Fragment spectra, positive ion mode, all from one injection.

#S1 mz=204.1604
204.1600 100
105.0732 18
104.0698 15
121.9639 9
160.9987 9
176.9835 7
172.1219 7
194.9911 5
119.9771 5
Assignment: Ion formula probably C10H22NO3+. This scan alone may not settle the call. tR 136 s.

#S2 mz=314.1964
314.1962 100 precursor
104.0705 96 C4H10NO2+
149.0601 24 C9H9O2+
193.1207 19
85.0578 17
296.1873 16 C16H26NO4+
194.1309 14 C12H18O2+•
183.0494 11
243.1438 11
257.1368 8 C13H21O5+
Assignment: Ion formula probably C16H28NO5+. tR 166 s.

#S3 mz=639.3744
468.2512 100 C26H34N3O5+
593.3396 94
344.1703 58 C16H26NO7+
301.1560 43 C17H21N2O3+
285.1590 37 C17H21N2O2+
594.3340 28
343.1662 25 C19H23N2O4+
210.1182 23
639.3785 21 precursor
595.3274 20 C33H45N3O7+•
Assignment: Ion C35H51N4O7+, likely [M+H]+ of C35H50N4O7; structure open. Likely class: Tetrapyrroles and derivatives. This scan alone may not settle the call. tR 177 s.

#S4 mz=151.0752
107.0849 100 C8H11+
151.0755 52 precursor
105.0690 11 C8H9+
137.0443 10
92.0575 9
105.0550 6
106.0347 5
108.0988 5
91.0509 5
108.0839 5
Assignment: Ion C9H11O2+, likely [M+H]+ of C9H10O2; structure open. This scan alone may not settle the call. tR 185 s.

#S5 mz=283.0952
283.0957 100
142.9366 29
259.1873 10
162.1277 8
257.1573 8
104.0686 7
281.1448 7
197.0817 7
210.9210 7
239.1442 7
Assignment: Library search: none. No confident formula. tR 206 s.

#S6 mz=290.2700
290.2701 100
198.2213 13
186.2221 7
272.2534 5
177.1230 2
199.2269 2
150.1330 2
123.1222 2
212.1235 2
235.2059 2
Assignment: Ion formula probably C16H36NO3+. tR 224 s.

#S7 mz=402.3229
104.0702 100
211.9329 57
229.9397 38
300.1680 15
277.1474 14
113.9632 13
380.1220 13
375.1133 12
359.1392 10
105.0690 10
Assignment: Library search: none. No confident formula. Fragments with one fitting formula: 104.0702 C4H10NO2+. tR 226 s.

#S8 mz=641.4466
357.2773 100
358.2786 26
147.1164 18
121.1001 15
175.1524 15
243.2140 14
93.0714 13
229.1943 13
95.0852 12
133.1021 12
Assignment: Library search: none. No confident formula. Fragments with one fitting formula: 147.1164 C11H15+, 133.1021 C10H13+, 95.0852 C7H11+. tR 228 s.
